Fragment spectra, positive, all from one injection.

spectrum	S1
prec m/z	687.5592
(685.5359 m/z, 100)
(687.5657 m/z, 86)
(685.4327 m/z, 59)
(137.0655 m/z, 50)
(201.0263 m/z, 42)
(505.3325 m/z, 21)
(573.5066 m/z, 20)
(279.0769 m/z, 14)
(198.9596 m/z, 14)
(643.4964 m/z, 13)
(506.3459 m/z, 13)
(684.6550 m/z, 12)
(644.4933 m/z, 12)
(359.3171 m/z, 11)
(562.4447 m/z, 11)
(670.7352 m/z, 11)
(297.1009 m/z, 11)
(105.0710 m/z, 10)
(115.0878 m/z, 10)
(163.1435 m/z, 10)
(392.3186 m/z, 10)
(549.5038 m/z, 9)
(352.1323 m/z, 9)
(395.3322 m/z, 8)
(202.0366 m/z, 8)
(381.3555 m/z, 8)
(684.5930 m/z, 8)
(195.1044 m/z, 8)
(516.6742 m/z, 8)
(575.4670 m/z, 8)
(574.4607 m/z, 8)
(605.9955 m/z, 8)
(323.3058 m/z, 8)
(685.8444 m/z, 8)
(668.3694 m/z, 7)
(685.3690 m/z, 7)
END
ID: Fragments with one fitting formula: 115.0878 C5H11N2O+, 105.0710 C8H9+. No confident formula. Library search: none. Eluted at 10.9 min.

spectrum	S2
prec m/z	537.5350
(282.2786 m/z, 100) (C18H36NO+)
(281.2906 m/z, 31)
(283.2799 m/z, 22)
(299.3046 m/z, 14) (C18H39N2O+)
(284.2809 m/z, 6)
(254.2545 m/z, 5)
(99.0462 m/z, 5)
(310.3041 m/z, 4)
END
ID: [M+H]+ of C34H68N2O2; a weak lead is N-[2-(hexadecanoylamino)ethyl]hexadecanamide, CCCCCCCCCCCCCCCC(=O)NCCNC(=O)CCCCCCCCCCCCCCC or something close to it. Class: Fatty Acyls. A better scan would help confirm this. Eluted at 10.5 min.
Structure candidates for C34H68N2O2 [M+H]+, most likely first: N-[2-(hexadecanoylamino)ethyl]hexadecanamide, CCCCCCCCCCCCCCCC(=O)NCCNC(=O)CCCCCCCCCCCCCCC, p=0.67 | other, p=0.33

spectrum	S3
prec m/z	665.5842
(115.0861 m/z, 100) (C5H11N2O+)
(351.3064 m/z, 67) (C26H39+)
(665.5837 m/z, 49) (precursor)
(369.3122 m/z, 48) (C21H41N2O3+)
(387.3292 m/z, 41)
(333.2943 m/z, 30)
(116.0704 m/z, 28) (C5H10NO2+)
(353.2844 m/z, 16) (C25H37O+)
(352.2838 m/z, 16) (C21H38NO3+)
(370.3195 m/z, 15)
(348.3341 m/z, 15)
(364.3545 m/z, 13) (C24H46NO+)
(370.3022 m/z, 13)
(133.0984 m/z, 12) (C5H13N2O2+)
(365.3194 m/z, 12) (C27H41+)
(158.0740 m/z, 11)
(95.0884 m/z, 11)
(159.0712 m/z, 11)
(495.2711 m/z, 10)
(239.2477 m/z, 10) (C15H31N2+)
(551.3403 m/z, 10)
(648.5774 m/z, 10)
(117.9574 m/z, 10)
(254.2493 m/z, 9) (C16H32NO+)
(171.1114 m/z, 9) (C8H15N2O2+)
(485.3911 m/z, 9) (C27H53N2O5+ (loss of C13H24))
(532.5660 m/z, 9)
(372.9898 m/z, 8)
(662.5572 m/z, 8)
(552.5219 m/z, 8)
(612.9386 m/z, 8)
(305.2918 m/z, 7)
(607.3951 m/z, 7)
(107.0835 m/z, 7)
(271.2713 m/z, 7)
(279.2525 m/z, 7)
END
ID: Best ion formula, uncertain: C40H77N2O5+. Class: Carboxylic acids and derivatives. Eluted at 10.5 min.
Structure candidates for C40H76N2O5 [M+H]+, most likely first: CCCCCCCCCCCCCC(CC(=O)NC(CCCN)C(=O)O)OC(=O)CCCCCCCCCC1CC1CCCCCC, p=0.19 | CCCCCCCCCC=CCCCCCCCC(=O)OC(CCCCCCCC)CCCCCCC(=O)NC(CCCN)C(=O)O, p=0.16 | CCCCCCC1CC1CCCCCCCCCC(=O)OCCCCCCCCCCCCCCCC(=O)NC(CCCN)C(=O)O, p=0.03 | other, p=0.62

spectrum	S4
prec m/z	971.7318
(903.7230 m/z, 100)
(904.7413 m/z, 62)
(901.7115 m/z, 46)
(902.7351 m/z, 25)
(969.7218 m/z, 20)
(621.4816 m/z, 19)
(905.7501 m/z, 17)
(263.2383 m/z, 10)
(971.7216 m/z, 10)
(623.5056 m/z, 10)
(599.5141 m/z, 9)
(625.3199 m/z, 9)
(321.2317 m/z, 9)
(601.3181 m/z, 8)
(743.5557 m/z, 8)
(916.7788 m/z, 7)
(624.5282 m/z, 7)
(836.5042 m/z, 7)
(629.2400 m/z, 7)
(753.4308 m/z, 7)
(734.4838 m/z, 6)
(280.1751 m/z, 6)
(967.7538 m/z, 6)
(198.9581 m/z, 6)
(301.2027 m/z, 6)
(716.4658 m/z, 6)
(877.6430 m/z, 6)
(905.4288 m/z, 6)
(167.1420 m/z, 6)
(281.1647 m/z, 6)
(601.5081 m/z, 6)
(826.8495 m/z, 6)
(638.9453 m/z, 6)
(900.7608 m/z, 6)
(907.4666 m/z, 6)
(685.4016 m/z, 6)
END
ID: Best ion formula, uncertain: C60H100NaO8+. Another ion of the same compound would help confirm this. Eluted at 11.5 min.

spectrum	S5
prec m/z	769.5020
(195.0012 m/z, 100) (C3H9NaO6P+)
(713.4847 m/z, 12)
(196.0055 m/z, 11)
(631.5763 m/z, 9)
(598.4827 m/z, 8)
(352.2968 m/z, 7)
(405.1237 m/z, 7)
(587.3667 m/z, 7)
(576.4967 m/z, 7)
(107.0846 m/z, 6) (C8H11+)
(625.4919 m/z, 6)
(250.0590 m/z, 6)
(487.1935 m/z, 6)
(487.2350 m/z, 5)
(177.0025 m/z, 5) (C5H5O7+)
(727.4849 m/z, 5) (C38H73NaO9P+ (loss of C2H2O))
(767.4977 m/z, 5)
(461.1786 m/z, 5)
(548.4661 m/z, 5)
(723.4904 m/z, 5) (C39H73NaO8P+ (loss of CH2O2))
(597.4761 m/z, 4)
(766.5239 m/z, 4)
(295.2949 m/z, 4)
(482.3263 m/z, 4)
(511.1521 m/z, 4)
(732.4888 m/z, 4)
(198.9740 m/z, 4)
(468.0882 m/z, 4)
(615.4506 m/z, 4)
(423.3763 m/z, 4)
END
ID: Best ion formula, uncertain: C40H75NaO10P+. Eluted at 11.5 min.

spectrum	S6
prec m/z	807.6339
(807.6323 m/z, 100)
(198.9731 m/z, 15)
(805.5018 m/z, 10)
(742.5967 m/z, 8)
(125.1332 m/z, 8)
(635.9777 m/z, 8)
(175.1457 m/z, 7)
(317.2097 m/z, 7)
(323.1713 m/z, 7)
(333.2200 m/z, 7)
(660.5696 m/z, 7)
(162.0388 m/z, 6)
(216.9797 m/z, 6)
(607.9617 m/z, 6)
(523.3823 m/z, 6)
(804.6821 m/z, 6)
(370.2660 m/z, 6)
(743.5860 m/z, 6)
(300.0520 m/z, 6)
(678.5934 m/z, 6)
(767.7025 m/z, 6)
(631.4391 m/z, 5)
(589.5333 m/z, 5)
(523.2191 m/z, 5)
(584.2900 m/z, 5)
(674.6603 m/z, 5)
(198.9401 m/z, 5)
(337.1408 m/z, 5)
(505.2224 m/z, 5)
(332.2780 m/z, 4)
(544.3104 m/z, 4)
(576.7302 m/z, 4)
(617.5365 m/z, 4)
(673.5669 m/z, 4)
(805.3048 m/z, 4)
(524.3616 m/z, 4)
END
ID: Mass differences fit C5H7NO3 to 678.5934. Fragments with one fitting formula: 125.1332 C9H17+. No confident formula. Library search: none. Eluted at 11.4 min.

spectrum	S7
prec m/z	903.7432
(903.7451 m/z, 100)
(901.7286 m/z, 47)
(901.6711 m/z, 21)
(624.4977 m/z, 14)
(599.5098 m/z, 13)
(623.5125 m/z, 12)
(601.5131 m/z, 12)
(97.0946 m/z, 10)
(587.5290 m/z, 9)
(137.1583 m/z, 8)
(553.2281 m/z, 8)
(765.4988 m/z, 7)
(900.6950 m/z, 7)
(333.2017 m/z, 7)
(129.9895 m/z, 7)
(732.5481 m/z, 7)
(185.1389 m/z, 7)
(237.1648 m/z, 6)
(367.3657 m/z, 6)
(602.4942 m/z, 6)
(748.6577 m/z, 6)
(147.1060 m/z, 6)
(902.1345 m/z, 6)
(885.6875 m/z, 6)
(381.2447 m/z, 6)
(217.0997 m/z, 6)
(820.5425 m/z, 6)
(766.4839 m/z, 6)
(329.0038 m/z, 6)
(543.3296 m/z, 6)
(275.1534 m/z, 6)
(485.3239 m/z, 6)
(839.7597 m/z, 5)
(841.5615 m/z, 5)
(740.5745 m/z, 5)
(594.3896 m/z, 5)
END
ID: Best ion formula, uncertain: C59H99O6+. Eluted at 11.5 min.

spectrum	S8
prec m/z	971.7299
(903.7424 m/z, 100)
(904.7530 m/z, 52)
(901.7321 m/z, 39)
(902.7241 m/z, 33)
(905.7556 m/z, 22)
(622.4700 m/z, 14)
(623.5084 m/z, 14) (C41H67O4+)
(833.6592 m/z, 12)
(140.0739 m/z, 11)
(839.6461 m/z, 10)
(599.4923 m/z, 9) (C35H67O7+)
(621.4948 m/z, 9) (C43H66NaO+)
(304.2366 m/z, 8)
(198.9691 m/z, 8)
(968.2137 m/z, 8)
(840.6557 m/z, 7)
(622.5139 m/z, 7)
(746.5729 m/z, 7)
(788.3749 m/z, 7)
(968.7646 m/z, 7)
(606.3913 m/z, 7)
(886.6240 m/z, 7)
(968.0389 m/z, 7)
(283.1404 m/z, 6) (C11H23O8+)
(447.3507 m/z, 6)
(800.4464 m/z, 6)
(859.5518 m/z, 6)
(888.8586 m/z, 6)
(696.4860 m/z, 6)
(242.1945 m/z, 6)
(691.1564 m/z, 6)
(692.1882 m/z, 6)
(329.2456 m/z, 6)
(487.4186 m/z, 6)
(601.4415 m/z, 6)
(587.5627 m/z, 6) (C36H75O5+)
END
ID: Best ion formula, uncertain: C60H100NaO8+. Another ion of the same compound would help confirm this. Eluted at 11.5 min.

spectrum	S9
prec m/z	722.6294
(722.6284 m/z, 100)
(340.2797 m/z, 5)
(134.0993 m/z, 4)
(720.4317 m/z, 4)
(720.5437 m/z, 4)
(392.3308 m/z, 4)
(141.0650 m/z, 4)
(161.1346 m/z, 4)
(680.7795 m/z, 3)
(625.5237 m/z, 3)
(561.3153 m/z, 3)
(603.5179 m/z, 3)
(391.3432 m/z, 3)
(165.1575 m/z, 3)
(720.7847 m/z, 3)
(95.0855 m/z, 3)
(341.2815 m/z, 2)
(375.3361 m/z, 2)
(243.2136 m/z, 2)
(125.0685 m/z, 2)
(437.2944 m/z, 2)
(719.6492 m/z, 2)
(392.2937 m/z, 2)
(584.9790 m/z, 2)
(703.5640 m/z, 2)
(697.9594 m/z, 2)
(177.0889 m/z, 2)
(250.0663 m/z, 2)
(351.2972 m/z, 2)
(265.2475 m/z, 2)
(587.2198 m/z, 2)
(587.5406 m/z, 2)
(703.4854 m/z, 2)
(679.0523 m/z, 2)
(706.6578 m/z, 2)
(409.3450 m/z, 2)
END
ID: Best ion formula, uncertain: C44H84NO6+. Eluted at 11.5 min.

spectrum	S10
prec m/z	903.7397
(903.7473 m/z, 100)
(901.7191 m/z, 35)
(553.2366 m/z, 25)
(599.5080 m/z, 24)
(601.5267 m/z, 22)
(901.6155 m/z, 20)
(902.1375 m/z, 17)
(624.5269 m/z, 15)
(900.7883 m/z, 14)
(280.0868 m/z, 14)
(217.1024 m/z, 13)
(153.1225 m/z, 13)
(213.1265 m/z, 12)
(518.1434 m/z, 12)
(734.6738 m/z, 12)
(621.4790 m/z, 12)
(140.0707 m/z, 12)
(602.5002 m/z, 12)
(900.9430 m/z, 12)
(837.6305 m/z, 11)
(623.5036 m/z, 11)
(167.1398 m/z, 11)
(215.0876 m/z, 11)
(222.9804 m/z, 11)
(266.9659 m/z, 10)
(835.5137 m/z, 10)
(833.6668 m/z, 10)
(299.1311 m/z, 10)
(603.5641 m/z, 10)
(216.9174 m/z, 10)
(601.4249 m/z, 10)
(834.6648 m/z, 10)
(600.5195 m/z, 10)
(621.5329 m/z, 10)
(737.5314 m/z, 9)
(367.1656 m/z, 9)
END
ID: Best ion formula, uncertain: C59H99O6+. A better scan would help confirm this. Eluted at 11.5 min.

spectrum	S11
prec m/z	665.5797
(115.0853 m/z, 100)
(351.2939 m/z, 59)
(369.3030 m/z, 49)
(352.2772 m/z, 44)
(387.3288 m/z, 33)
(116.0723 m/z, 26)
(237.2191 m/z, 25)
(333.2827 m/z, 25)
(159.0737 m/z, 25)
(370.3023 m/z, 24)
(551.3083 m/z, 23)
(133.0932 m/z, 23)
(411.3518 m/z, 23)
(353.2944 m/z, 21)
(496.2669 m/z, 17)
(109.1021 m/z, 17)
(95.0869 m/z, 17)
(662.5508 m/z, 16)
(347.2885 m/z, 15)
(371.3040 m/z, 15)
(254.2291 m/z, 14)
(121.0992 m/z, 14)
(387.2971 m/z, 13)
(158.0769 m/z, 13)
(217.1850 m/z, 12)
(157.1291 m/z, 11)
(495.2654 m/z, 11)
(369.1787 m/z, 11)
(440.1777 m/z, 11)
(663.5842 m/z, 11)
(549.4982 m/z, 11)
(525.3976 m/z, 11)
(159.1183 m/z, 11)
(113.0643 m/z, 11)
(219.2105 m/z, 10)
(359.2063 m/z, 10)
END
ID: Best ion formula, uncertain: C40H77N2O5+. A better scan would help confirm this. Eluted at 10.4 min.

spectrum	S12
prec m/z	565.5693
(310.3093 m/z, 100) (C20H40NO+)
(282.2788 m/z, 72) (C18H36NO+)
(281.2934 m/z, 19) (C18H37N2+)
(299.3073 m/z, 17) (C18H39N2O+)
(311.3134 m/z, 16)
(327.3375 m/z, 13) (C20H43N2O+)
(309.3211 m/z, 13)
(283.2905 m/z, 11)
(328.3665 m/z, 7)
(312.3093 m/z, 7)
(525.0483 m/z, 7)
(397.3872 m/z, 6)
(328.3083 m/z, 6)
(226.9512 m/z, 6)
(260.1920 m/z, 5)
(495.2943 m/z, 5)
(302.0367 m/z, 5)
(562.3004 m/z, 4)
(284.2859 m/z, 4)
(563.4039 m/z, 4)
(383.1728 m/z, 4)
END
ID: Likely N-[2-(hexadecanoylamino)ethyl]octadecanamide, CCCCCCCCCCCCCCCCCC(=O)NCCNC(=O)CCCCCCCCCCCCCCC or a close isomer (C36H72N2O2, [M+H]+). Eluted at 11.5 min.
Structure candidates for C36H72N2O2 [M+H]+, most likely first: N-[2-(hexadecanoylamino)ethyl]octadecanamide, CCCCCCCCCCCCCCCCCC(=O)NCCNC(=O)CCCCCCCCCCCCCCC, p=0.71 | other, p=0.29

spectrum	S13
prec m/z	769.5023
(195.0016 m/z, 100) (C3H9NaO6P+)
(576.5042 m/z, 11)
(149.1293 m/z, 11)
(575.4916 m/z, 10)
(466.8293 m/z, 7)
(337.2480 m/z, 6)
(622.1697 m/z, 6)
(767.4653 m/z, 6)
(121.0975 m/z, 6)
(304.2324 m/z, 6)
(597.4705 m/z, 6)
(217.0905 m/z, 5)
(625.5190 m/z, 5)
(277.2294 m/z, 5)
(487.2351 m/z, 5)
(115.9579 m/z, 5)
(240.1540 m/z, 5)
(272.1694 m/z, 5)
(710.5248 m/z, 5)
(164.0142 m/z, 5)
(578.4742 m/z, 5)
(371.2363 m/z, 5)
(441.2702 m/z, 5)
(459.2449 m/z, 5) (C21H41NaO7P+)
(191.1402 m/z, 4) (C11H20NaO+)
(704.6183 m/z, 4)
(767.5137 m/z, 4)
(176.9927 m/z, 4) (C3H7NaO5P+)
(578.5216 m/z, 4)
(195.1809 m/z, 4)
(713.4486 m/z, 4)
(275.1950 m/z, 4)
END
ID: Best ion formula, uncertain: C40H75NaO10P+. Eluted at 11.4 min.

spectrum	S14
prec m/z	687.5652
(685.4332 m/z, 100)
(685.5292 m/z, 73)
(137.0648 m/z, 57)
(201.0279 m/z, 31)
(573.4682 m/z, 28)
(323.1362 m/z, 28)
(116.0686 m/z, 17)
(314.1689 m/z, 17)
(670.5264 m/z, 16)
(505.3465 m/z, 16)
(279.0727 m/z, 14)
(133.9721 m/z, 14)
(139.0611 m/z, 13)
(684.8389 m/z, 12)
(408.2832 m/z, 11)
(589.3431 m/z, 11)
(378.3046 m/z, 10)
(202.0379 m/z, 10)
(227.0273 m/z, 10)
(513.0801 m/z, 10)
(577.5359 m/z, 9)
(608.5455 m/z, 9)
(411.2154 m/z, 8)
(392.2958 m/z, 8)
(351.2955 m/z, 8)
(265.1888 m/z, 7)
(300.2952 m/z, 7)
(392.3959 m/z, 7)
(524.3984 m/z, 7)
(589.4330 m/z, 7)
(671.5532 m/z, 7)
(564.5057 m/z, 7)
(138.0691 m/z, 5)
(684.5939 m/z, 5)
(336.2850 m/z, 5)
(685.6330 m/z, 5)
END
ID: Best ion formula, uncertain: C40H76N2NaO5+. Another ion of the same compound would help confirm this. Eluted at 10.9 min.

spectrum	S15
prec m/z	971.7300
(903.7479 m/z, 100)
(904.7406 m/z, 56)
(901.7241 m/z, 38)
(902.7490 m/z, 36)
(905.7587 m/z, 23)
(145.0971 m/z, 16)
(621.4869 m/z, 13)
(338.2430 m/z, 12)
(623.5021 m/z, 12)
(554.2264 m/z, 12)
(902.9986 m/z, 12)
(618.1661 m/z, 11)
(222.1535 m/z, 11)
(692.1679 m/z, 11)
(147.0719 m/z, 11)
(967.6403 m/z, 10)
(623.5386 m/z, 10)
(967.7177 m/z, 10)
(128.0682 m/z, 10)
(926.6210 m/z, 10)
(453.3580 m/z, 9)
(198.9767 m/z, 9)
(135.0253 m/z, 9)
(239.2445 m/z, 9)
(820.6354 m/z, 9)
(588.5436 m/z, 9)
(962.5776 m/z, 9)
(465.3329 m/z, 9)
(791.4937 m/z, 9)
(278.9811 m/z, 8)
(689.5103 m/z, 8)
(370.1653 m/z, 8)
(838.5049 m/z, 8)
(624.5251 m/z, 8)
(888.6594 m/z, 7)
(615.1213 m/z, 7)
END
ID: Best ion formula, uncertain: C60H100NaO8+. Another ion of the same compound would help confirm this. Much of the strong signal is not assigned to this ion. Eluted at 11.5 min.

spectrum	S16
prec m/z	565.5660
(310.3087 m/z, 100) (C20H40NO+)
(282.2785 m/z, 97) (C18H36NO+)
(309.3202 m/z, 25)
(283.2829 m/z, 23)
(281.2961 m/z, 22) (C18H37N2+)
(327.3306 m/z, 12)
(515.3428 m/z, 8)
(175.0262 m/z, 7)
(378.0164 m/z, 7)
(310.2567 m/z, 7)
(319.1146 m/z, 6)
(268.0364 m/z, 6)
(338.2854 m/z, 6)
(562.3173 m/z, 6)
(565.5722 m/z, 6) (precursor)
(311.3139 m/z, 6)
(451.1581 m/z, 6)
(500.9843 m/z, 5)
(289.1538 m/z, 5)
(527.4262 m/z, 5)
(563.3940 m/z, 5)
(161.0344 m/z, 5)
(488.3394 m/z, 5)
(344.9785 m/z, 5)
(359.0185 m/z, 4)
END
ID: [M+H]+ of C36H72N2O2; a weak lead is N-[2-(hexadecanoylamino)ethyl]octadecanamide, CCCCCCCCCCCCCCCCCC(=O)NCCNC(=O)CCCCCCCCCCCCCCC or something close to it. A better scan would help confirm this. Eluted at 11.5 min.
Structure candidates for C36H72N2O2 [M+H]+, most likely first: N-[2-(hexadecanoylamino)ethyl]octadecanamide, CCCCCCCCCCCCCCCCCC(=O)NCCNC(=O)CCCCCCCCCCCCCCC, p=0.69 | other, p=0.31

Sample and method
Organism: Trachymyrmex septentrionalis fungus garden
Mass spectrometer: maXis
This injection: extract: dichloromethane-methanol 2:1; latitude and longitude as deposited: 32.88 N, 81.95 W; material: fungus garden; method: reverse phase C18, ESI positive, maXis Q-TOF
Study: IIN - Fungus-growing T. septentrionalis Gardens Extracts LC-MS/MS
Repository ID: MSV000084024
